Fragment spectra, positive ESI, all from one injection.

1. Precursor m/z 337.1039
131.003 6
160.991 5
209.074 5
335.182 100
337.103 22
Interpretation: Composition C18H18NaO5+; not identified further. This ion alone may not settle the call. Some main peaks are unassigned, so the spectrum may be mixed. Retention 258 s.

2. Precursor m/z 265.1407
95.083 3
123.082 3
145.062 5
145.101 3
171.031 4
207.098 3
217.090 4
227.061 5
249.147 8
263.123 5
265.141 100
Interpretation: Tentative composition C13H22NaO4+. Retention 210 s.

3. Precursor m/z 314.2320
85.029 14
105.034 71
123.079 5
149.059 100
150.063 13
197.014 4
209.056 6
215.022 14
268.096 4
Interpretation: Composition C17H32NO4+; not identified further. This scan alone may not settle the call. Retention 274 s.

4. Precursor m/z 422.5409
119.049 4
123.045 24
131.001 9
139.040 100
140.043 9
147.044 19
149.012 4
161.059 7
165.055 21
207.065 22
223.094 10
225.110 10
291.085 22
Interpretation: Fragments with one fitting formula: 139.040 C7H7O3+, 123.045 C7H7O2+. Retention 90 s.

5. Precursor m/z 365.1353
105.034 20 C7H5O+
106.037 3
160.991 2
163.075 6 C10H11O2+
164.079 1
179.002 3
180.005 1
197.012 4
198.015 1
215.022 4
243.098 5 C13H16NaO3+
244.101 1
365.134 100 precursor
Interpretation: Tentatively Di(propylene glycol) dibenzoate, CC(COCC(C)OC(=O)c1ccccc1)OC(=O)c1ccccc1 (C20H22O5, [M+Na]+). Class: Benzene and substituted derivatives. Estimated probability 0.55. Retention 401 s.
Possible structures for C20H22O5 [M+Na]+ (probability): 0.55 Di(propylene glycol) dibenzoate, CC(COCC(C)OC(=O)c1ccccc1)OC(=O)c1ccccc1; 0.16 2-(2-benzoyloxypropoxy)propyl benzoate, CC(COC(=O)c1ccccc1)OCC(C)OC(=O)c1ccccc1; 0.07 2-(1-benzoyloxypropan-2-yloxy)propyl benzoate, CC(COC(=O)c1ccccc1)OC(C)COC(=O)c1ccccc1; 0.22 something else

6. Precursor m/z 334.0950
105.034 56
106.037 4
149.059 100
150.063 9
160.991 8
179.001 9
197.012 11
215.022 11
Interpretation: Tentative formulas, best first: C16H17ClN3O3+ (89% of fragment height). Retention 357 s.

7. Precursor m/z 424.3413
83.086 6 C6H11+
85.029 80 C4H5O2+
86.032 5
95.085 9 C7H11+
109.101 8 C8H13+
123.040 8
123.081 9 C8H11O+
144.103 14 C7H14NO2+
193.037 5
193.119 8
237.112 5
245.224 7
293.136 6
424.342 100 precursor
Interpretation: Composition C25H46NO4+; not identified further. Class: Fatty Acyls. Estimated probability 1.00. Retention 386 s.

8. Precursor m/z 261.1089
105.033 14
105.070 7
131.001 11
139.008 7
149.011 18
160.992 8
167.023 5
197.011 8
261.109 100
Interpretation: Tentative composition C13H18NaO4+. This ion alone may not settle the call. Retention 263 s.

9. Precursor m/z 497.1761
123.040 3
123.080 4 C8H11O+
129.053 11 C4H10NaO3+
181.083 2 C8H14NaO3+
233.078 14 C11H14NaO4+
237.107 2
261.108 9
277.068 24 C12H14NaO6+
278.071 2
375.139 10
376.141 3
381.096 9 C19H18NaO7+
382.093 4
497.176 100 precursor
Interpretation: Ion C25H30NaO9+, likely [M+Na]+ of C25H30O9; structure open. Class: Benzene and substituted derivatives. Estimated probability 0.88. Retention 340 s.

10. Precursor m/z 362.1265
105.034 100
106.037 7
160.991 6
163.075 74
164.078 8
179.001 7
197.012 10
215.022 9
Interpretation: Tentative formulas, best first: C17H21N3O4P+ (97% of fragment height). Retention 399 s.

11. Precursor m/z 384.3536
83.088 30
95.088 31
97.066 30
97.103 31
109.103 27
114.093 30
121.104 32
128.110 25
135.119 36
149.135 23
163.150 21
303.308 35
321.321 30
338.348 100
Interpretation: Neutral losses: CH2O2 to 338.348. Retention 508 s.

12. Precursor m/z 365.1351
105.033 10 C7H5O+
106.037 1
138.099 1
139.004 1
160.994 1
163.076 4 C10H11O2+
164.079 1
179.000 2
197.011 2
215.027 1
216.024 1
251.125 1
305.211 1
365.134 100 precursor
Interpretation: Tentatively Di(propylene glycol) dibenzoate, CC(COCC(C)OC(=O)c1ccccc1)OC(=O)c1ccccc1 (C20H22O5, [M+Na]+). Class: Benzene and substituted derivatives. Estimated probability 0.53. Retention 390 s.
Possible structures for C20H22O5 [M+Na]+ (probability): 0.53 Di(propylene glycol) dibenzoate, CC(COCC(C)OC(=O)c1ccccc1)OC(=O)c1ccccc1; 0.16 2-(2-benzoyloxypropoxy)propyl benzoate, CC(COC(=O)c1ccccc1)OCC(C)OC(=O)c1ccccc1; 0.07 2-(1-benzoyloxypropan-2-yloxy)propyl benzoate, CC(COC(=O)c1ccccc1)OC(C)COC(=O)c1ccccc1; 0.24 something else

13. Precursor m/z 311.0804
92.050 17 C6H6N+
108.045 38 C6H6NO+
127.050 4 C5H7N2O2+
154.061 10 C6H8N3O2+
155.068 6
156.011 33 C6H6NO2S+
156.077 100 C6H10N3O2+
157.079 5
173.058 9
218.022 8 C6H8N3O4S+ (C6H7N lost)
230.079 5
245.102 9 C12H13N4O2+ (H2O2S lost)
311.080 14 precursor
Interpretation: [M+H]+ of C12H14N4O4S, probably Sulfadimethoxine, COc1cc(NS(=O)(=O)c2ccc(N)cc2)nc(OC)n1. Class: Benzene and substituted derivatives. Estimated probability 0.79. Retention 230 s.
Possible structures for C12H14N4O4S [M+H]+ (probability): 0.79 Sulfadimethoxine, COc1cc(NS(=O)(=O)c2ccc(N)cc2)nc(OC)n1; 0.09 sulphamoprine, COc1cc(OC)nc(NS(=O)(=O)c2ccc(N)cc2)n1; 0.05 Sulfadoxine, COc1ncnc(NS(=O)(=O)c2ccc(N)cc2)c1OC; 0.07 something else

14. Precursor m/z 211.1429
86.096 6 C5H12N+
95.050 7
98.062 6
105.034 100 C7H5O+
105.069 5 C8H9+
106.037 4
131.084 4
138.128 9 C9H16N+ (C2H3NO2 lost)
149.060 40
154.072 12
167.993 4
183.149 7 C10H19N2O+ (CO lost)
211.143 14 precursor
Interpretation: Tentative composition C11H19N2O2+. Estimated probability 0.75. Retention 259 s.

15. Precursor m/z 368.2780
81.070 9 C6H9+
85.029 100 C4H5O2+
86.032 17
97.064 6 C6H9O+
109.064 9 C7H9O+
121.064 9 C8H9O+
123.040 10
123.080 7 C8H11O+
133.100 22
135.021 20
144.101 22
145.105 8
189.162 9
368.278 54 precursor
Interpretation: Composition C21H38NO4+; not identified further. Class: Fatty Acyls. This scan alone may not settle the call. Estimated probability 0.97. Retention 327 s.

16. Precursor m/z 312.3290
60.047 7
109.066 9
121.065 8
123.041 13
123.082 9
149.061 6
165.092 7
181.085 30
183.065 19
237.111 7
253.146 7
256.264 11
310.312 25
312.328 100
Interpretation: Ion C20H42NO+, likely [M+H]+ of C20H41NO; structure open. Retention 602 s.

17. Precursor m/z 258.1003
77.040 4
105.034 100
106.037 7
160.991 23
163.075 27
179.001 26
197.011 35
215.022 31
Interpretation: Likely calcium adduct ion: CaC10H20NO4+. Estimated probability 0.52. Retention 270 s.

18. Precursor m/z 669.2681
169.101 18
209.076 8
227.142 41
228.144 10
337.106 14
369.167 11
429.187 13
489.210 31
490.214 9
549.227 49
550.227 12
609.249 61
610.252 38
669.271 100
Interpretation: Neutral losses: C2H4O2 to 609.249. Fragments with one fitting formula: 169.101 C13H13+. Retention 318 s.

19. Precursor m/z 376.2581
105.033 4 C7H5O+
120.082 11 C8H10N+
125.072 5 C6H9N2O+
147.043 15 C7H5N3O+•
208.145 10 C11H18N3O+
209.127 25
218.130 9
275.174 15 C16H23N2O2+
292.200 35
293.186 21 C16H25N2O3+ (C5H9N lost)
302.185 28 C17H24N3O2+ (C4H10O lost)
303.190 5
358.251 4 C21H32N3O2+ (H2O lost)
376.257 100 precursor
Interpretation: Composition C21H34N3O3+; not identified further. Class: Benzene and substituted derivatives. Estimated probability 0.94. Retention 333 s.

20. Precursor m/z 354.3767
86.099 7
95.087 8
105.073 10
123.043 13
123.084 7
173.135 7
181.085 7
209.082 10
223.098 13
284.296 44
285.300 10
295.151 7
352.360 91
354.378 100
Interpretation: No confident match or formula. Retention 584 s.

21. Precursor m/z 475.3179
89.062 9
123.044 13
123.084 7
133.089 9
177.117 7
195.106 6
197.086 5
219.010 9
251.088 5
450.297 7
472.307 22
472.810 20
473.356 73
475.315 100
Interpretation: Tentative composition C27H43N2O5+. This spectrum alone may not be enough to confirm it. Retention 438 s.

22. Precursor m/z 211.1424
70.066 25 C4H8N+
98.060 15 C5H8NO+
105.033 100 C7H5O+
106.036 5
114.092 6 C6H12NO+ (C5H7NO lost)
138.127 17 C9H16N+ (C2H3NO2 lost)
149.060 44
153.066 4 C7H9N2O2+ (C4H10 lost)
154.074 13 C7H10N2O2+•
167.991 5
183.147 7
211.141 20
Interpretation: Tentative composition C11H19N2O2+. Estimated probability 0.75. Retention 292 s.

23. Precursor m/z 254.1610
98.061 9
125.071 15 C6H9N2O+
167.119 26 C9H15N2O+ (C2H5N3O lost)
194.129 6 C10H16N3O+ (CH4N2O lost)
195.113 100 C10H15N2O2+ (CH5N3 lost)
196.117 8
254.162 8 precursor
Interpretation: Tentatively Verpacamide A, NC(N)=NCCCC1NC(=O)C2CCCN2C1=O or a related isomer (C11H19N5O2, [M+H]+). Class: Carboxylic acids and derivatives. Estimated probability 0.59. Retention 21 s.
Possible structures for C11H19N5O2 [M+H]+ (probability): 0.59 Verpacamide A, NC(N)=NCCCC1NC(=O)C2CCCN2C1=O; 0.41 something else

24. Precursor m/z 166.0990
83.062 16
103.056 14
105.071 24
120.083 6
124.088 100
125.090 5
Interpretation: Ion C8H12N3O+, likely [M+H]+ of C8H11N3O; structure open. Retention 588 s.

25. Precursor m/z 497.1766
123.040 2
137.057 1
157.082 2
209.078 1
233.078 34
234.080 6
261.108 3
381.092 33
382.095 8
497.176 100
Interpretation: Composition C25H30NaO9+; not identified further. This scan alone may not settle the call. Retention 337 s.

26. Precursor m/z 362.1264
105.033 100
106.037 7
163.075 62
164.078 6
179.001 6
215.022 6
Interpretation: Tentative formulas, best first: C18H21ClN3O3+ (90% of fragment height). Retention 392 s.

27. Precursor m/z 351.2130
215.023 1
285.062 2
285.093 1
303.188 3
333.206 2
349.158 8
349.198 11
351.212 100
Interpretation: Tentative composition C18H32NaO5+. Retention 252 s.

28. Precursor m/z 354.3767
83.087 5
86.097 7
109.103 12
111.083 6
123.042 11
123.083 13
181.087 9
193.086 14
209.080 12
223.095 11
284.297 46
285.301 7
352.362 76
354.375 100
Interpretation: Fragments with one fitting formula: 86.097 C5H12N+, 83.087 C6H11+. Retention 582 s.

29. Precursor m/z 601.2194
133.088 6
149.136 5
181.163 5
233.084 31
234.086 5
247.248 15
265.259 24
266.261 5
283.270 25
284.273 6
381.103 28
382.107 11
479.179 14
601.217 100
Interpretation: No annotation. Retention 430 s.

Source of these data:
Sample origin: Homo sapiens
Instrument: maXis
Preparation in this study: Stool swabs extracted in 1:9 water:ethanol overnight at -20 C; milk extracted with methanol (1:4), resuspended in 1:1 methanol:water. C18 UHPLC, Bruker maXis HD qToF, positive mode MS/MS.
Material: infant stool
Method: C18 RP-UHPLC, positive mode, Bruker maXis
Clinical group: preterm infant
Title: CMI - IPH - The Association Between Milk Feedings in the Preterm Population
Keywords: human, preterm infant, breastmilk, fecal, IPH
